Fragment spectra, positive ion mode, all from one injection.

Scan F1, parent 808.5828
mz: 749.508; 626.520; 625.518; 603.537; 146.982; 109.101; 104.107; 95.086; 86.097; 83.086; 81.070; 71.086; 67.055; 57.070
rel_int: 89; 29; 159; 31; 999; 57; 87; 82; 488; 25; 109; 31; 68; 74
label: C41H75NaO8P+ (C3H9N lost); -; -; -; C2H5NaO4P+; C8H13+; C5H14NO+; C7H11+; C5H12N+; -; C6H9+; -; C5H7+; C4H9+
ID: Ion C44H84NNaO8P+, likely [M+Na]+ of C44H84NO8P; structure open. Class: Glycerophospholipids. Confidence 0.82. It comes off at 6.3 min.

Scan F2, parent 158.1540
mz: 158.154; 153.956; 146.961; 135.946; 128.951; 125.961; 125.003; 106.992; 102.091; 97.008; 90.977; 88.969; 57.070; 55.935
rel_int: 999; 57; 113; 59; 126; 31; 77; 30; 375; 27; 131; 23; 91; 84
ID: Ion C9H20NO+, likely [M+H]+ of C9H19NO; structure open. It comes off at 6.1 min.

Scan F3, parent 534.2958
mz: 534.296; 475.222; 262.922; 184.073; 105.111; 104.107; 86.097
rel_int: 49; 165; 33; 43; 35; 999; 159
label: C24H50KNO7P+ (precursor); C21H41KO7P+ (C3H9N lost); -; -; -; C5H14NO+; C5H12N+
ID: Probably LPC 16:0, C24H50NO7P, as [M+K]+. Confidence 0.82. It comes off at 6.3 min.

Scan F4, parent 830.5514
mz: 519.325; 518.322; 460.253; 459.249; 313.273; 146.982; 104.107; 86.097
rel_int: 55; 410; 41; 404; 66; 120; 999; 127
label: -; C24H50NNaO7P+; -; C21H41NaO7P+; C19H37O3+; C2H5NaO4P+; C5H14NO+; C5H12N+
ID: [M+Na]+ of C42H82NO11P; a weak lead is CCCCCCCCCCCCCCCC(=O)OCC(COP(=O)([O-])OCC[N+](C)(C)C)OC(=O)CCCCCCCC1OOC(CCCCCCCC)O1 or something close to it. Confidence 0.50. It comes off at 6.2 min.
Chance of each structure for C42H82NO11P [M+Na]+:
  CCCCCCCCCCCCCCCC(=O)OCC(COP(=O)([O-])OCC[N+](C)(C)C)OC(=O)CCCCCCCC1OOC(CCCCCCCC)O1, p=0.38
  none of these, p=0.62

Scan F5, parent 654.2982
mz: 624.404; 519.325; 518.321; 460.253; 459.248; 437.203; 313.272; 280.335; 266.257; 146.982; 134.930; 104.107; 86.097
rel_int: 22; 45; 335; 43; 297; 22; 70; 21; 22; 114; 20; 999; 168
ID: Small ions: 104.107 C5H14NO+, 86.097 C5H12N+. Commonly read as 104.107 (choline), 86.097 (leucine or isoleucine immonium), though other structures fit. It comes off at 6.3 min.

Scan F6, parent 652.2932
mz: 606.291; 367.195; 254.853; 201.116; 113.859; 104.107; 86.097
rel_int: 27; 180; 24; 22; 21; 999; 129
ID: Small ions: 104.107 C5H14NO+, 86.097 C5H12N+. Commonly read as 104.107 (choline), though other structures fit. It comes off at 6.1 min.

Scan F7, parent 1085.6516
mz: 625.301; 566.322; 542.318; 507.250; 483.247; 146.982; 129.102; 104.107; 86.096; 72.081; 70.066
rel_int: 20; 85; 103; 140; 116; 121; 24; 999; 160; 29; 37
label: -; -; -; -; -; C2H5NaO4P+; -; C5H14NO+; C5H12N+; -; -
ID: Tentative composition C54H100N2NaO14P2+. Confidence 0.64. It comes off at 6.1 min.

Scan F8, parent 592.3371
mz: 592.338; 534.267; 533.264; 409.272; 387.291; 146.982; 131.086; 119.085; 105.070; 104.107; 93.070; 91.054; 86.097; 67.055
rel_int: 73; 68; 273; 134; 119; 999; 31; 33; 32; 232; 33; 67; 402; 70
label: C30H52NNaO7P+ (precursor); -; C27H43NaO7P+ (C3H9N lost); -; C25H39O3+; C2H5NaO4P+; -; -; -; C5H14NO+; -; C7H7+; C5H12N+; C5H7+
ID: Probably LPC 22:5, C30H52NO7P, as [M+Na]+. Confidence 0.82. It comes off at 6.1 min.

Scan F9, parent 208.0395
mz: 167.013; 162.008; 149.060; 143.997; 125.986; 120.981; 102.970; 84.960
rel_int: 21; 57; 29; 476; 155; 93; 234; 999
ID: Probably not a sample metabolite as such: calcium adduct ion, CaC7H10N3O2+. Confidence 0.80. It comes off at 6.3 min.

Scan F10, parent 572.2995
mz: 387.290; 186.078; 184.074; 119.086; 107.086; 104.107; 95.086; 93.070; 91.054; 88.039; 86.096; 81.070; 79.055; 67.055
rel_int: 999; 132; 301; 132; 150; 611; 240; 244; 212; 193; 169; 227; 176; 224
label: C25H39O3+; -; C5H15NO4P+; C9H11+; C8H11+; C5H14NO+; C7H11+; C7H9+; C7H7+; C3H6NO2+; C5H12N+; C6H9+; C6H7+; C5H7+
ID: A weak lead: LPS 22:5, C28H46NO9P, [M+H]+. Confidence 0.63. It comes off at 6.0 min.

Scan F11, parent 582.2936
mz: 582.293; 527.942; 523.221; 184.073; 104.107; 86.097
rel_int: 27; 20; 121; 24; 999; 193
label: C28H50KNO7P+ (precursor); -; C25H41KO7P+ (C3H9N lost); -; C5H14NO+; C5H12N+
ID: A weak lead: LPC 20:4, C28H50NO7P, [M+K]+. A better scan would help confirm this. Confidence 0.69. It comes off at 6.1 min.

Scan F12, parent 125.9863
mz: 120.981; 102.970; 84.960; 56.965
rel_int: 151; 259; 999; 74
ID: Probably not a sample metabolite as such: calcium adduct ion, CaC3H4NO2+. Confidence 0.65. It comes off at 6.3 min.

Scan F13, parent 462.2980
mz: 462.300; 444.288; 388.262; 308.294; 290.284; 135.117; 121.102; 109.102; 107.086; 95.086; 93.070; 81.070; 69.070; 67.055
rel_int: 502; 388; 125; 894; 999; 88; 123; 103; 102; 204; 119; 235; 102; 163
label: C23H45NO6P+ (precursor); C23H43NO5P+ (H2O lost); C20H39NO4P+ (C3H6O2 lost); C20H38NO+; C20H36N+; C10H15+; C9H13+; C8H13+; C8H11+; C7H11+; C7H9+; C6H9+; C5H9+; C5H7+
ID: Probably LPE O-18:3, C23H44NO6P, as [M+H]+. Confidence 0.85. It comes off at 6.2 min.

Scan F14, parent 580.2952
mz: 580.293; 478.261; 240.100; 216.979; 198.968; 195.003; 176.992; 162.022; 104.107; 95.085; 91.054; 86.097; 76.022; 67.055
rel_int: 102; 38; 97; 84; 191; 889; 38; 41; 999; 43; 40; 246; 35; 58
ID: Small ions: 104.107 C5H14NO+, 86.097 C5H12N+, 67.055 C5H7+. Commonly read as 104.107 (choline), 86.097 (leucine or isoleucine immonium), though other structures fit. It comes off at 6.1 min.

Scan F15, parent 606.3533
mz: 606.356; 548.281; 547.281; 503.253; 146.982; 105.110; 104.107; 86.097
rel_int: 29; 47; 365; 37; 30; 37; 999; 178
label: C31H54NNaO7P+ (precursor); -; C28H45NaO7P+ (C3H9N lost); -; -; -; C5H14NO+; C5H12N+
ID: A weak lead: LPC 23:5, C31H54NO7P, [M+Na]+. Confidence 0.53. It comes off at 6.0 min.

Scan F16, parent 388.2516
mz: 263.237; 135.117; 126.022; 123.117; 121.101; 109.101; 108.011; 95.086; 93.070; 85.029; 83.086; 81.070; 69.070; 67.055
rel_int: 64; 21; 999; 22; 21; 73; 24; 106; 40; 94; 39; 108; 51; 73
label: C18H31O+; -; C2H8NO3S+; -; -; C8H13+; -; C7H11+; C7H9+; C4H5O2+; -; C6H9+; C5H9+; C5H7+
ID: Probably FA 18:2 amide of taurine, C20H37NO4S, as [M+H]+. Confidence 0.83. It comes off at 6.3 min.

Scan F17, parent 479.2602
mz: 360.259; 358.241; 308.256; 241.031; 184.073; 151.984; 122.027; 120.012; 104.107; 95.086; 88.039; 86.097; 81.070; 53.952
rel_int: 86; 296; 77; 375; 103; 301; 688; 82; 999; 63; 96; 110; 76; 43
label: C19H38NO3S+; C19H36NO3S+; -; -; C9H12O4+•; C3H6NO2S2+; C3H8NO2S+; C3H6NO2S+; C5H14NO+; C7H11+; C3H6NO2+; C5H12N+; C6H9+; -
ID: [M+H]+ of C22H42N2O5S2; a weak lead is CCCCCCCCCCCCCCCC(=O)NC(CSSCC(N)C(=O)O)C(=O)O or something close to it. Class: Carboxylic acids and derivatives. A better scan would help confirm this. Confidence 0.67. It comes off at 6.2 min.
Chance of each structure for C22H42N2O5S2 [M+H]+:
  CCCCCCCCCCCCCCCC(=O)NC(CSSCC(N)C(=O)O)C(=O)O, p=0.67
  none of these, p=0.33

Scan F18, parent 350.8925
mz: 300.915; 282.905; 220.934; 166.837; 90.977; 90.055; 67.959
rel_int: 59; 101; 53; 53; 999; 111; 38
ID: Reads as inorganic or metal-containing ion. Confidence 0.80. It comes off at 6.2 min.

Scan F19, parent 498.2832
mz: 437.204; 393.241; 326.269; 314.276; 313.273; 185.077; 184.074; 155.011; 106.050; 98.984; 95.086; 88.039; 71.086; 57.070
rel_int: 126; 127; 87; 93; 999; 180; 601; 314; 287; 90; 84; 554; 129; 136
label: -; C19H38O6P+; C19H36NO3+; -; C19H37O3+; -; C5H15NO4P+; C3H8O5P+; C3H8NO3+; H4O4P+; C7H11+; C3H6NO2+; C5H11+; C4H9+
ID: A weak lead: LPS 16:0, C22H44NO9P, [M+H]+. Confidence 0.55. It comes off at 6.2 min.

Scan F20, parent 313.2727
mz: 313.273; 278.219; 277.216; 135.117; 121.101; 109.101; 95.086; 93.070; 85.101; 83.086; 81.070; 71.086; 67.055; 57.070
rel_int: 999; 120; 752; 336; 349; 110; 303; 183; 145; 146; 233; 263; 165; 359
label: C19H37O3+ (precursor); -; -; C10H15+; C9H13+; C8H13+; C7H11+; C7H9+; C6H13+; C6H11+; C6H9+; C5H11+; C5H7+; C4H9+
ID: Tentative composition C19H37O3+. Possibly formed in the source. Confidence 0.80. It comes off at 6.2 min.

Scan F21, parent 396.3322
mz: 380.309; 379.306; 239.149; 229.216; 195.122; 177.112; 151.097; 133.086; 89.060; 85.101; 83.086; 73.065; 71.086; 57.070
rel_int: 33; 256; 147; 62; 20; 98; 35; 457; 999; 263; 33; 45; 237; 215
label: -; C20H43O6+ (NH3 lost); C10H23O6+; -; -; C8H17O4+; -; C6H13O3+; C4H9O2+; C6H13+; -; C4H9O+; C5H11+; C4H9+
ID: [M+NH4]+ of C20H42O6; a weak lead is 2-[2-[2-[2-(2-decoxyethoxy)ethoxy]ethoxy]ethoxy]ethanol, CCCCCCCCCCOCCOCCOCCOCCOCCO or something close to it. Class: Organooxygen compounds. Confidence 0.53. It comes off at 6.3 min.
Chance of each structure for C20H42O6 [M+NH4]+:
  2-[2-[2-[2-(2-decoxyethoxy)ethoxy]ethoxy]ethoxy]ethanol, CCCCCCCCCCOCCOCCOCCOCCOCCO, p=0.53
  CCCCC(C)CCCCOCCOCCOCCOCCOCCO, p=0.06
  CCCCCCC(C)CCOCCOCCOCCOCCOCCO, p=0.05
  CC(C)CCCCCCCOCCOCCOCCOCCOCCO, p=0.04
  CCCCCC(C)CCCOCCOCCOCCOCCOCCO, p=0.04
  none of these, p=0.28

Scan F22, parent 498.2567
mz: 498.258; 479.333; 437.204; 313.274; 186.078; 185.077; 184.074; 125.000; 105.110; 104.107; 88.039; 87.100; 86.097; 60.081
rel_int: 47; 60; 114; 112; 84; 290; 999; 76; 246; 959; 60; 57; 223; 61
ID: Small ions: 104.107 C5H14NO+, 88.039 C3H6NO2+, 86.097 C5H12N+, 60.081 C3H10N+. Commonly read as 104.107 (choline), though other structures fit. It comes off at 6.2 min.

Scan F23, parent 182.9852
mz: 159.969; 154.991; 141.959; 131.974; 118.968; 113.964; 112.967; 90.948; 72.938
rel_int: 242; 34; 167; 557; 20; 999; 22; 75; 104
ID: Reads as inorganic or metal-containing ion. Confidence 0.80. It comes off at 6.3 min.

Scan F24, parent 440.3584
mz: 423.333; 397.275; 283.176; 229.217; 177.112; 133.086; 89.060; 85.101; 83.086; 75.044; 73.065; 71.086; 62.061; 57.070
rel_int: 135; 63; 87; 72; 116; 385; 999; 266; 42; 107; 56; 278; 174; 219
label: C22H47O7+ (NH3 lost); -; C12H27O7+; C14H29O2+; C8H17O4+; C6H13O3+; C4H9O2+; C6H13+; C6H11+; C3H7O2+; C4H9O+; C5H11+; -; C4H9+
ID: [M+NH4]+ of C22H46O7; a weak lead is CCCCCCCCCCOCCOCCOCCOCCOCCOCCO or something close to it. Confidence 0.63. It comes off at 6.3 min.
Chance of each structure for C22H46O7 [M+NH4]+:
  CCCCCCCCCCOCCOCCOCCOCCOCCOCCO, p=0.63
  CC(C)CCCCCCCOCCOCCOCCOCCOCCOCCO, p=0.06
  none of these, p=0.31

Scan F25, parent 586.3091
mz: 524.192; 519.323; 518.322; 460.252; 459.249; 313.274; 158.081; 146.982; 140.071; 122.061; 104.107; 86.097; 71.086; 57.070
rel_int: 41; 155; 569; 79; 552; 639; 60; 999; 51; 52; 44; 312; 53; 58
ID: Small ions: 140.071 C7H10NO2+, 122.061 C7H8NO+, 86.097 C5H12N+, 71.086 C5H11+, 57.070 C4H9+. Commonly read as 86.097 (leucine or isoleucine immonium), though other structures fit. It comes off at 6.1 min.

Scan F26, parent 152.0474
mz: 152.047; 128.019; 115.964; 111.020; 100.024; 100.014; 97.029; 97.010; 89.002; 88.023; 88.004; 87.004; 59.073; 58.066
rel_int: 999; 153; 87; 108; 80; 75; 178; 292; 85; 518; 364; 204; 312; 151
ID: Small ions: 97.029 C5H5O2+, 58.066 C3H8N+. It comes off at 6.0 min.

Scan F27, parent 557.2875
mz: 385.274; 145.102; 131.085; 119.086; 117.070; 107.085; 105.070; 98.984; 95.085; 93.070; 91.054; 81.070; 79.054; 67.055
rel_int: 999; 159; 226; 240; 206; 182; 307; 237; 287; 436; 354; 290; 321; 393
label: C25H37O3+; C11H13+; C10H11+; C9H11+; C9H9+; C8H11+; C8H9+; H4O4P+; C7H11+; C7H9+; C7H7+; C6H9+; C6H7+; C5H7+
ID: A weak lead: LPG 22:6, C28H45O9P, [M+H]+. Confidence 0.64. It comes off at 6.2 min.

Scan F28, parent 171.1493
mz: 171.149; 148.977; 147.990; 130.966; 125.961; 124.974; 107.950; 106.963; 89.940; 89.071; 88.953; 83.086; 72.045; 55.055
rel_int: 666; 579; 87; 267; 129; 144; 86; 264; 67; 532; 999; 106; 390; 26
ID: Ion formula C9H19N2O+; adduct and structure open. A better scan would help confirm this. Some main peaks are unassigned, so the spectrum may be mixed. It comes off at 6.1 min.

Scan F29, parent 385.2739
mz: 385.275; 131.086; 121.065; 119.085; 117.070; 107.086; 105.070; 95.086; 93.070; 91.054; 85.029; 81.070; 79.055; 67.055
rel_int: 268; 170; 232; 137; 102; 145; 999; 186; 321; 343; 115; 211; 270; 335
label: C25H37O3+ (precursor); C10H11+; C8H9O+; C9H11+; C9H9+; C8H11+; C8H9+; C7H11+; C7H9+; C7H7+; C4H5O2+; C6H9+; C6H7+; C5H7+
ID: Tentative composition C25H37O3+. Confidence 0.65. It comes off at 6.2 min.
